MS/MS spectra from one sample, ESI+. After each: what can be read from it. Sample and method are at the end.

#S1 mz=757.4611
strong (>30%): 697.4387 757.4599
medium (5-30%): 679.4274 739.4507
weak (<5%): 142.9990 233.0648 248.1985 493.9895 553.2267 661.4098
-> Likely formula C42H64N2O10 ([M+H]+, ion C42H65N2O10+). It comes off at 8.0 min.
Fragment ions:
  757.4599 = C42H65N2O10+ precursor
  739.4507 = C42H63N2O9+ loss of H2O
  697.4387 = C40H61N2O8+ loss of C2H4O2
  679.4274 = C40H59N2O7+ loss of C2H6O3
Structure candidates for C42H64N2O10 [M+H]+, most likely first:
  CNCCNCC1(O)C2OC(=O)C=C2C2C(CC3(O)C2(C)CCC2C3(O)CC3CC(C(C)C4CCCC4)CCC4C(O)CCC2(C=O)C34OC(C)=O)C1O (in silico): 5%
  CNCCNCC1(O)C2OC(=O)C=C2C2C(CC3(OC(C)=O)C2(C)CCC2C3(O)CC3CC(C(C)C4CCCC4)CCC4C(O)CCC2(C=O)C34O)C1O (in silico): 3%
  CNCCNCC1(O)C2OC(=O)C=C2C2C(CC3(O)C2(C)CCC2C3(O)CC3CC(C(C)C4CCCC4)CCC4C(OC(C)=O)CCC2(C=O)C34O)C1O (in silico): 3%
  other: 89%

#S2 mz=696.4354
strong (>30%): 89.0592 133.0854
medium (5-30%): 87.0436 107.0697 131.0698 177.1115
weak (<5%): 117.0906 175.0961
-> [M+NH4]+ of C30H62O16, probably HO-PEG15-OH, OCCOCCOCCOCCOCCOCCOCCOCCOCCOCCOCCOCCOCCOCCOCCO. Class: Organooxygen compounds. It comes off at 4.4 min.
Fragment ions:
  177.1115 = C8H17O4+ from *CCOCCOCCOCCO
  133.0854 = C6H13O3+ from *CCOCCOCCO
  131.0698 = C6H11O3+
  107.0697 = C4H11O3+ from *OCCOCCO
  89.0592 = C4H9O2+ from *CCOCCO
  87.0436 = C4H7O2+
Structure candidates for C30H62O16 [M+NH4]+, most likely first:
  HO-PEG15-OH, OCCOCCOCCOCCOCCOCCOCCOCCOCCOCCOCCOCCOCCOCCOCCO: 89%
  other: 11%

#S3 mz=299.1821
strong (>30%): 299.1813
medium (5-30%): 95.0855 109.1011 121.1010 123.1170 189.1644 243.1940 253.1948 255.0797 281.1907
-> By mass alone: 121.1010 C9H13+, 109.1011 C8H13+, 95.0855 C7H11+. It comes off at 8.0 min.

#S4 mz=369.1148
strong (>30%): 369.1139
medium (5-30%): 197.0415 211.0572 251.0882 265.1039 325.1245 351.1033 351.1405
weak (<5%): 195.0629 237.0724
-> Likely formula C15H22O9 ([M+Na]+, ion C15H22NaO9+). It comes off at 3.7 min.
Fragment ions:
  369.1139 = C15H22NaO9+ precursor
  351.1033 = C15H20NaO8+ loss of H2O
  325.1245 = C14H22NaO7+ loss of CO2
  265.1039 = C12H18NaO5+ loss of C3H4O4
  251.0882 = C11H16NaO5+ loss of C4H6O4
  237.0724 = C10H14NaO5+ loss of C5H8O4
  211.0572 = C8H12NaO5+ loss of C7H10O4
  197.0415 = C7H10NaO5+ loss of C8H12O4

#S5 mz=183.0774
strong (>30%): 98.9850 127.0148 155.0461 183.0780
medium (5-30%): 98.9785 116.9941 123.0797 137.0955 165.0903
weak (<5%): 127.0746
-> [M+H]+ of C6H15O4P; a weak lead is Triethyl phosphate, CCOP(=O)(OCC)OCC or something close to it. This scan alone may not settle the call. It comes off at 4.8 min.
Fragment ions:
  183.0780 = C6H16O4P+ precursor
  155.0461 = C4H12O4P+ loss of C2H4
  127.0148 = C2H8O4P+ loss of C4H8
Structure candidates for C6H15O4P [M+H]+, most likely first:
  Triethyl phosphate, CCOP(=O)(OCC)OCC: 45%
  other: 55%

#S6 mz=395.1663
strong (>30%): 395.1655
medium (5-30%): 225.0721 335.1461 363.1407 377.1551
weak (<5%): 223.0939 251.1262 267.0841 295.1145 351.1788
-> Tentative composition C18H28NaO8+. It comes off at 5.6 min.
Fragment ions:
  395.1655 = C18H28NaO8+ precursor
  377.1551 = C18H26NaO7+ loss of H2O
  363.1407 = C17H24NaO7+ loss of CH4O
  295.1145 = C13H20NaO6+ loss of C5H8O2
  267.0841 = C13H15O6+ loss of C5H13NaO2
  251.1262 = C14H19O4+ loss of C4H9NaO4
  225.0721 = C9H14NaO5+ loss of C9H14O3
  223.0939 = C10H16NaO4+ loss of C8H12O4

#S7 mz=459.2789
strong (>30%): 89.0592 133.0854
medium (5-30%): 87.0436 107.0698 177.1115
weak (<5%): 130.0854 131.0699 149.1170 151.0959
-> [M+H]+ of C20H42O11, probably decaethylene glycol, OCCOCCOCCOCCOCCOCCOCCOCCOCCOCCO. It comes off at 3.7 min.
Fragment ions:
  177.1115 = C8H17O4+ from *CCOCCOCCOCCO
  133.0854 = C6H13O3+ from *CCOCCOCCO
  107.0698 = C4H11O3+ from *OCCOCCO
  89.0592 = C4H9O2+ from *CCOCCO
  87.0436 = C4H7O2+
Structure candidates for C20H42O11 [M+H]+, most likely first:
  decaethylene glycol, OCCOCCOCCOCCOCCOCCOCCOCCOCCOCCO: 72%
  other: 28%

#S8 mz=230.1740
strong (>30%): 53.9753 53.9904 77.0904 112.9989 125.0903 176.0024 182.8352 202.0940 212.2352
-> The ion is C12H24NO3+. This scan alone may not settle the call. It comes off at 5.8 min.

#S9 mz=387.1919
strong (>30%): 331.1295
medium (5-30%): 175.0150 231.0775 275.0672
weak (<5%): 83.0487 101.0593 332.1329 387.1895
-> Tentative composition C21H32KO4+. Another ion of the same compound would help confirm this. It comes off at 8.4 min.
Fragment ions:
  387.1895 = C21H32KO4+ precursor
  331.1295 = C17H24KO4+ loss of C4H8
  275.0672 = C13H16KO4+ loss of C8H16
  231.0775 = C12H16KO2+ loss of C9H16O2
  175.0150 = C8H8KO2+

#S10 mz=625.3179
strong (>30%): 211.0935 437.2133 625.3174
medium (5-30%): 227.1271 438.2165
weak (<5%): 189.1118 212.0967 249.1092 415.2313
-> Tentative composition C30H50NaO12+. It comes off at 8.5 min.
Fragment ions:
  625.3174 = C30H50NaO12+ precursor
  437.2133 = C21H34NaO8+ loss of C9H16O4
  415.2313 = C21H35O8+
  227.1271 = C12H19O4+
  211.0935 = C9H16NaO4+

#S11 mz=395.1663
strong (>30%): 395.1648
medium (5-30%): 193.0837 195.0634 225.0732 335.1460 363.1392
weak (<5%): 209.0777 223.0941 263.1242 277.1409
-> Tentative composition C18H28NaO8+. It comes off at 6.0 min.
Fragment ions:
  395.1648 = C18H28NaO8+ precursor
  363.1392 = C17H24NaO7+ loss of CH4O
  335.1460 = C16H24NaO6+ loss of C2H4O2
  263.1242 = C13H20NaO4+ loss of C5H8O4
  225.0732 = C9H14NaO5+ loss of C9H14O3
  209.0777 = C9H14NaO4+ loss of C9H14O4
  195.0634 = C10H11O4+

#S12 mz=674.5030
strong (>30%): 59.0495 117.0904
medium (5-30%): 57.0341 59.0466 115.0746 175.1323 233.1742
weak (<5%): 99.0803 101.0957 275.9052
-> [M+NH4]+ of C33H68O12, probably PPG (11), CC(O)COC(C)COC(C)COC(C)COC(C)COC(C)COC(C)COC(C)COC(C)COC(C)COC(C)CO. Class: Organooxygen compounds. It comes off at 8.7 min.
Fragment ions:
  233.1742 = C12H25O4+
  175.1323 = C9H19O3+
  117.0904 = C6H13O2+
  115.0746 = C6H11O2+
  101.0957 = C6H13O+
  99.0803 = C6H11O+
  59.0495 = C3H7O+
  57.0341 = C3H5O+
Structure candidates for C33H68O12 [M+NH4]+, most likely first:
  PPG (11), CC(O)COC(C)COC(C)COC(C)COC(C)COC(C)COC(C)COC(C)COC(C)COC(C)COC(C)CO: 88%
  other: 12%

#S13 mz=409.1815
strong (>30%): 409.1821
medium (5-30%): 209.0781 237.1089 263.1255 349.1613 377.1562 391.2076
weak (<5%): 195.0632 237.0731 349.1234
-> Tentative composition C19H30NaO8+. It comes off at 5.9 min.
Fragment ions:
  409.1821 = C19H30NaO8+ precursor
  377.1562 = C18H26NaO7+ loss of CH4O
  349.1613 = C17H26NaO6+ loss of C2H4O2
  349.1234 = C16H22NaO7+ loss of C3H8O
  237.1089 = C11H18NaO4+ loss of C8H12O4
  237.0731 = C10H14NaO5+ loss of C9H16O3
  209.0781 = C9H14NaO4+

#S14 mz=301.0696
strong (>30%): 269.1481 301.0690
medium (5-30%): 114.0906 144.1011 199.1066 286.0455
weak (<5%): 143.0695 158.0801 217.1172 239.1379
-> Tentative composition C16H13O6+. It comes off at 6.3 min.

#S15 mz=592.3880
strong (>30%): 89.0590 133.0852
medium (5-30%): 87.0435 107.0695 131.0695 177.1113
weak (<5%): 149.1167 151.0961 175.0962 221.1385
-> Likely formula C26H54O13 ([M+NH4]+, ion C26H58NO13+). Class: Organooxygen compounds. It comes off at 4.0 min.
Fragment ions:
  177.1113 = C8H17O4+
  133.0852 = C6H13O3+
  131.0695 = C6H11O3+
  107.0695 = C4H11O3+
  89.0590 = C4H9O2+
  87.0435 = C4H7O2+
Structure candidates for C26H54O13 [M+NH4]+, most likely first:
  CCOCCOCCOCCOCCOCCOCCOCCOCCOCCOCCOCCOCCO: 43%
  OCCOCCOCCOCCOCCOCCCCOCCOCCOCCOCCOCCOCCO: 5%
  other: 52%

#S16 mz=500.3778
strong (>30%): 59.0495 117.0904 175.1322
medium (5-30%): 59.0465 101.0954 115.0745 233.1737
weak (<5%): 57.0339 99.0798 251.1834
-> [M+NH4]+ of C24H50O9, probably PPG (8), CC(O)COC(C)COC(C)COC(C)COC(C)COC(C)COC(C)COC(C)CO. It comes off at 7.2 min.
Fragment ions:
  233.1737 = C12H25O4+
  175.1322 = C9H19O3+
  117.0904 = C6H13O2+
  115.0745 = C6H11O2+
  101.0954 = C6H13O+
  59.0495 = C3H7O+
Structure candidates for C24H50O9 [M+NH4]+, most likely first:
  PPG (8), CC(O)COC(C)COC(C)COC(C)COC(C)COC(C)COC(C)COC(C)CO: 85%
  other: 15%

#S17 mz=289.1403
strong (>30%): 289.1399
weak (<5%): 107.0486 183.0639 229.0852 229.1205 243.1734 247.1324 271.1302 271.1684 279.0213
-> Likely formula C15H22O4 ([M+Na]+, ion C15H22NaO4+). This scan alone may not settle the call. It comes off at 7.3 min.
Fragment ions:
  289.1399 = C15H22NaO4+ precursor
  247.1324 = C15H19O3+ loss of H3NaO
  229.1205 = C15H17O2+ loss of H5NaO2
  183.0639 = C9H11O4+ loss of C6H11Na
  107.0486 = C7H7O+ loss of C8H15NaO3

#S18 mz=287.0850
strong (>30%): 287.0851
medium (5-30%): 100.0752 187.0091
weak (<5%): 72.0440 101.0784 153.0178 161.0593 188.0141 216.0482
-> By mass alone: 100.0752 C5H10NO+, 72.0440 C3H6NO+. It comes off at 7.7 min.

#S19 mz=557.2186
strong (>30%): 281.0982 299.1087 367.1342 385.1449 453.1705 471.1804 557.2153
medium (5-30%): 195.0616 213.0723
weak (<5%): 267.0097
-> [M+Na]+ of C24H38O13, probably CC(O)CC(=O)OC(C)CC(=O)OC(C)CC(=O)OC(C)CC(=O)OC(C)CC(=O)OC(C)CC(=O)O. Class: Carboxylic acids and derivatives. It comes off at 7.1 min.
Fragment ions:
  557.2153 = C24H38NaO13+ precursor
  471.1804 = C20H32NaO11+ loss of C4H6O2
  453.1705 = C20H30NaO10+ loss of C4H8O3
  385.1449 = C16H26NaO9+ loss of C8H12O4
  367.1342 = C16H24NaO8+ loss of C8H14O5
  299.1087 = C12H20NaO7+
  281.0982 = C12H18NaO6+
  213.0723 = C8H14NaO5+
  195.0616 = C8H12NaO4+
Structure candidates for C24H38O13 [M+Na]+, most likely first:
  CC(O)CC(=O)OC(C)CC(=O)OC(C)CC(=O)OC(C)CC(=O)OC(C)CC(=O)OC(C)CC(=O)O: 79%
  other: 21%

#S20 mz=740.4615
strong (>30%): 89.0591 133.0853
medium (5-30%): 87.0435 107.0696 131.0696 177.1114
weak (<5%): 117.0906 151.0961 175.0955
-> [M+NH4]+ of C32H66O17, probably HO-PEG16-OH, OCCOCCOCCOCCOCCOCCOCCOCCOCCOCCOCCOCCOCCOCCOCCOCCO. It comes off at 4.5 min.
Fragment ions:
  177.1114 = C8H17O4+ from *CCOCCOCCOCCO
  133.0853 = C6H13O3+ from *CCOCCOCCO
  131.0696 = C6H11O3+
  107.0696 = C4H11O3+ from *OCCOCCO
  89.0591 = C4H9O2+ from *CCOCCO
  87.0435 = C4H7O2+
Structure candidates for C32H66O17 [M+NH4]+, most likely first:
  HO-PEG16-OH, OCCOCCOCCOCCOCCOCCOCCOCCOCCOCCOCCOCCOCCOCCOCCOCCO: 84%
  other: 16%

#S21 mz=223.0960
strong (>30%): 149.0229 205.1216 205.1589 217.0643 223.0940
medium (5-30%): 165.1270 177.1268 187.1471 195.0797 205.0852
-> Likely formula C12H14O4 ([M+H]+, ion C12H15O4+). It comes off at 7.8 min.

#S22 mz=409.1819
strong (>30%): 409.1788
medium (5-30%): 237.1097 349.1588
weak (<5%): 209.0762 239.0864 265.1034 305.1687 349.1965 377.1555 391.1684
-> Neutral losses: CH4O to 377.1555. It comes off at 6.4 min.

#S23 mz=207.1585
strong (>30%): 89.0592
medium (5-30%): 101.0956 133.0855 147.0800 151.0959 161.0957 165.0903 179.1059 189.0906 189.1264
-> Tentatively Triethylene glycol monobutyl ether, CCCCOCCOCCOCCO (C10H22O4, [M+H]+). Class: Organooxygen compounds. It comes off at 4.8 min.
Fragment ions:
  151.0959 = C6H15O4+ loss of C4H8
  133.0855 = C6H13O3+ loss of C4H10O
  101.0956 = C6H13O+ loss of C4H10O3
  89.0592 = C4H9O2+ loss of C6H14O2
Structure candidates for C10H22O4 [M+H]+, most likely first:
  Triethylene glycol monobutyl ether, CCCCOCCOCCOCCO: 64%
  other: 36%

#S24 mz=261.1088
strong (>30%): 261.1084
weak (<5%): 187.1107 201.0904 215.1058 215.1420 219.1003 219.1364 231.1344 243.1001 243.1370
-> Tentative composition C13H18NaO4+. This scan alone may not settle the call. It comes off at 6.5 min.

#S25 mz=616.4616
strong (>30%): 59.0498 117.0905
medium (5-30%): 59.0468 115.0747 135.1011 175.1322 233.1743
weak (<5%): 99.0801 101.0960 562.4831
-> Tentatively PPG (10), CC(O)COC(C)COC(C)COC(C)COC(C)COC(C)COC(C)COC(C)COC(C)COC(C)CO (C30H62O11, [M+NH4]+). Class: Organooxygen compounds. It comes off at 8.3 min.
Fragment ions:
  233.1743 = C12H25O4+
  175.1322 = C9H19O3+
  135.1011 = C6H15O3+
  117.0905 = C6H13O2+
  115.0747 = C6H11O2+
  101.0960 = C6H13O+
  99.0801 = C6H11O+
  59.0498 = C3H7O+
Structure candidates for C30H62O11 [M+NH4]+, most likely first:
  PPG (10), CC(O)COC(C)COC(C)COC(C)COC(C)COC(C)COC(C)COC(C)COC(C)COC(C)CO: 65%
  CC(O)COC(C)COC(C)COC(C)COC(C)COCC(C)OCC(C)OCC(C)OCC(C)OCC(C)O: 7%
  other: 28%

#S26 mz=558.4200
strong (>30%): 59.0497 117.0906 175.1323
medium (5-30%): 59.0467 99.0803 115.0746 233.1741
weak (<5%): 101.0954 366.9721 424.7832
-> Tentatively PPG (9), CC(O)COC(C)COC(C)COC(C)COC(C)COC(C)COC(C)COC(C)COC(C)CO (C27H56O10, [M+NH4]+). It comes off at 7.8 min.
Fragment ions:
  233.1741 = C12H25O4+
  175.1323 = C9H19O3+
  117.0906 = C6H13O2+
  115.0746 = C6H11O2+
  99.0803 = C6H11O+
  59.0497 = C3H7O+
Structure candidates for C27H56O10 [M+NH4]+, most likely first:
  PPG (9), CC(O)COC(C)COC(C)COC(C)COC(C)COC(C)COC(C)COC(C)COC(C)CO: 69%
  other: 31%

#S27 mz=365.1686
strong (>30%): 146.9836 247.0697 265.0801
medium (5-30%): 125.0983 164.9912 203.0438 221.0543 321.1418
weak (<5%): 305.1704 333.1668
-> Formula candidates: C14H31NaO7P+ (72% of fragment height). It comes off at 7.3 min.

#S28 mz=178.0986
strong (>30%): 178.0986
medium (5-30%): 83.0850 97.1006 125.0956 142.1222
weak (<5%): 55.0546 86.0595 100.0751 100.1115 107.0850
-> Tentatively 8-chlorooctanamide, NC(=O)CCCCCCCCl (C8H16ClNO, [M+H]+). Class: Fatty Acyls. It comes off at 5.7 min.
Fragment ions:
  178.0986 = C8H17ClNO+ precursor
  142.1222 = C8H16NO+ loss of HCl
  100.1115 = C6H14N+ loss of C2H3ClO
  100.0751 = C5H10NO+ loss of C3H7Cl
  97.1006 = C7H13+ loss of CH4ClNO
  86.0595 = C4H8NO+ loss of C4H9Cl
  83.0850 = C6H11+ loss of C2H6ClNO
  55.0546 = C4H7+ loss of C4H10ClNO
Structure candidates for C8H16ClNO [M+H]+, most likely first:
  8-chlorooctanamide, NC(=O)CCCCCCCCl: 64%
  other: 36%

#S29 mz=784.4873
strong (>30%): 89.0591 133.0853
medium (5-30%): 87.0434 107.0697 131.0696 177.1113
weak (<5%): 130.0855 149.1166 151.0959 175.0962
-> [M+NH4]+ of C34H70O18, probably HO-PEG17-OH, OCCOCCOCCOCCOCCOCCOCCOCCOCCOCCOCCOCCOCCOCCOCCOCCOCCO. Class: Organooxygen compounds. It comes off at 4.6 min.
Fragment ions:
  177.1113 = C8H17O4+ from *CCOCCOCCOCCO
  133.0853 = C6H13O3+ from *CCOCCOCCO
  131.0696 = C6H11O3+
  107.0697 = C4H11O3+ from *OCCOCCO
  89.0591 = C4H9O2+ from *CCOCCO
  87.0434 = C4H7O2+
Structure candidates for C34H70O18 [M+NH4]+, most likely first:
  HO-PEG17-OH, OCCOCCOCCOCCOCCOCCOCCOCCOCCOCCOCCOCCOCCOCCOCCOCCOCCO: 87%
  other: 13%

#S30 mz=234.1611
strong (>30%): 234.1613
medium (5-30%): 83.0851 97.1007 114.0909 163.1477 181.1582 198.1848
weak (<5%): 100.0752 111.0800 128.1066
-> Tentative composition C12H25ClNO+. It comes off at 8.7 min.
Fragment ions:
  234.1613 = C12H25ClNO+ precursor
  198.1848 = C12H24NO+ loss of HCl
  128.1066 = C7H14NO+ loss of C5H11Cl
  114.0909 = C6H12NO+ loss of C6H13Cl
  111.0800 = C7H11O+ loss of C5H14ClN
  100.0752 = C5H10NO+ loss of C7H15Cl
  97.1007 = C7H13+ loss of C5H12ClNO
  83.0851 = C6H11+ loss of C6H14ClNO

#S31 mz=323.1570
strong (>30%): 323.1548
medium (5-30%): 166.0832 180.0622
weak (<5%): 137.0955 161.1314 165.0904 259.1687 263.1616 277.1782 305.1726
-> Tentative composition C14H24N2NaO5+. This scan alone may not settle the call. It comes off at 6.4 min.
Fragment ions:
  323.1548 = C14H24N2NaO5+ precursor
  180.0622 = C7H11NNaO3+ loss of C7H13NO2
  166.0832 = C7H13NNaO2+ loss of C7H11NO3
  165.0904 = C10H13O2+ loss of C4H11N2NaO3
  161.1314 = C12H17+ loss of C2H7N2NaO5
  137.0955 = C9H13O+ loss of C5H11N2NaO4

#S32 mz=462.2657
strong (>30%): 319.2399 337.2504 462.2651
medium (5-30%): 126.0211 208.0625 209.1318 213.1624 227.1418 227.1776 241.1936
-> Tentative composition C26H40NO4S+. It comes off at 6.2 min.
Fragment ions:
  462.2651 = C26H40NO4S+ precursor
  337.2504 = C24H33O+ loss of C2H7NO3S
  319.2399 = C24H31+ loss of C2H9NO4S
  241.1936 = C18H25+
  227.1776 = C17H23+
  227.1418 = C16H19O+
  213.1624 = C16H21+
  209.1318 = C16H17+
  208.0625 = C7H14NO4S+
  126.0211 = C2H8NO3S+

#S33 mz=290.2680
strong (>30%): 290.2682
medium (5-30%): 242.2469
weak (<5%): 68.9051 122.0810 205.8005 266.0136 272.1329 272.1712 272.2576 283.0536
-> Tentative composition C16H36NO3+. It comes off at 7.5 min.
Fragment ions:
  290.2682 = C16H36NO3+ precursor
  272.2576 = C16H34NO2+ loss of H2O
  242.2469 = C15H32NO+ loss of CH4O2
  122.0810 = C4H12NO3+ loss of C12H24

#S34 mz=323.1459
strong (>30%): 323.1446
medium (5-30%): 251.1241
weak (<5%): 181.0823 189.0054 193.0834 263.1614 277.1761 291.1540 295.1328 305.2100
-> Tentative composition C15H24NaO6+. This scan alone may not settle the call. It comes off at 8.2 min.
Fragment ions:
  323.1446 = C15H24NaO6+ precursor
  251.1241 = C12H20NaO4+ loss of C3H4O2
  193.0834 = C9H14NaO3+ loss of C6H10O3
  181.0823 = C8H14NaO3+ loss of C7H10O3

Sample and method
Source given for the study: environmental samples
Mass spectrometer: LTQ Orbitrap Elite
Study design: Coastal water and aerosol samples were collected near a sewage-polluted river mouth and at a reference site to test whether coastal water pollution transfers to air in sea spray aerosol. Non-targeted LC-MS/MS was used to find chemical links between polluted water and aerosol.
Material: sea spray aerosol on filter
Project: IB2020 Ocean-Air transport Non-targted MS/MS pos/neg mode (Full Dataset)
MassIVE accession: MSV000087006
